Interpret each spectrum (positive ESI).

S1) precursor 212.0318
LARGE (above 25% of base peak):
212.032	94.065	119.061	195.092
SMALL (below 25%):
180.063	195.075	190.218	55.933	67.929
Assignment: Unknown. Retention 1367 s.

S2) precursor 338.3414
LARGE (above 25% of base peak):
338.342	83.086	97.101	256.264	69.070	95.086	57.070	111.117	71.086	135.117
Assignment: Ion C22H44NO+, likely [M+H]+ of C22H43NO; structure open. Retention 1371 s.
Peaks: 338.342 C22H44NO+ precursor; 256.264 C16H34NO+ loss of C6H10; 135.117 C10H15+; 111.117 C8H15+; 97.101 C7H13+; 95.086 C7H11+; 83.086 C6H11+; 71.086 C5H11+; 69.070 C5H9+; 57.070 C4H9+

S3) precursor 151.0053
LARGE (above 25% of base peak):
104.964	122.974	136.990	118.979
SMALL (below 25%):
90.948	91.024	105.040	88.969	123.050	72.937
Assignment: Probably not a sample metabolite as such: iron adduct ion, FeC3H11O3+. Retention 1371 s.

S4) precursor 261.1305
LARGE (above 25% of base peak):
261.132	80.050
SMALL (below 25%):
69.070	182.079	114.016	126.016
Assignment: Fragments with one fitting formula: 80.050 C5H6N+, 69.070 C5H9+. Retention 1371 s.

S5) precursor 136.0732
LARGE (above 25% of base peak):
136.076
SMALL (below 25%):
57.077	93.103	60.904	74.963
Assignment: Ion formula probably C6H11NNaO+. Retention 1370 s.

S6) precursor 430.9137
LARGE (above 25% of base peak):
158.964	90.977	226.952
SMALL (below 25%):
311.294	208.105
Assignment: Probably not a sample metabolite as such: salt cluster ion, C6H6O12Na7+. Retention 1369 s.

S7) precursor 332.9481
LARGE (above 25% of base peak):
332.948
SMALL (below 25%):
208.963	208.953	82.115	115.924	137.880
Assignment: Reads as inorganic or metal-containing ion. Retention 1368 s.

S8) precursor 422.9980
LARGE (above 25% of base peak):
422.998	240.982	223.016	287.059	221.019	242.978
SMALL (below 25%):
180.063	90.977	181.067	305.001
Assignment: No confident match or formula. Retention 1367 s.

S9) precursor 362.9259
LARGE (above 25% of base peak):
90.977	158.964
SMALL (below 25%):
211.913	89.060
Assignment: Probably not a sample metabolite as such: salt cluster ion, C5H5O10Na6+. Retention 1370 s.

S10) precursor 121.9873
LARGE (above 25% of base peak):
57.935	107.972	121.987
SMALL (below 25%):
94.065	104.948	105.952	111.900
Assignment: Reads as inorganic or metal-containing ion. Retention 1368 s.

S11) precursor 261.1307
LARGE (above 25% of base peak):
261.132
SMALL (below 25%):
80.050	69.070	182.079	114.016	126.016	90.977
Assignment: Fragments with one fitting formula: 80.050 C5H6N+, 69.070 C5H9+. Retention 1360 s.

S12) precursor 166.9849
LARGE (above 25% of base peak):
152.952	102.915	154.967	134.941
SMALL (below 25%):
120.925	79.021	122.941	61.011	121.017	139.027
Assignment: Reads as inorganic or metal-containing ion. Retention 1365 s.

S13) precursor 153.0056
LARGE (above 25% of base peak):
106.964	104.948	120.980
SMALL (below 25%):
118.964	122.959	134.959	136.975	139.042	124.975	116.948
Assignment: Reads as inorganic or metal-containing ion. Retention 1363 s.

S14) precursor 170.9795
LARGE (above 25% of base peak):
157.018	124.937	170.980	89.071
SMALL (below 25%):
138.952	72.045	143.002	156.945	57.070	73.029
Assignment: Losses from the precursor: CH4O to 138.952, C2H6O to 124.937. Retention 1364 s.

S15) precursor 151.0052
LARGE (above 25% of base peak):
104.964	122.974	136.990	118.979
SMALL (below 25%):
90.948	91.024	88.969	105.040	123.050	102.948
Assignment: Probably not a sample metabolite as such: iron adduct ion, FeC3H11O3+. Retention 1361 s.

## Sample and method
MS platform: Q Exactive HF
Run details: method: LC-HRMS Q Exactive HF, positive mode; material: river surface water; extract: solid-phase extraction (HLB disk), acetonitrile/water 10:90; setting: river, Luxembourg monitoring
Project: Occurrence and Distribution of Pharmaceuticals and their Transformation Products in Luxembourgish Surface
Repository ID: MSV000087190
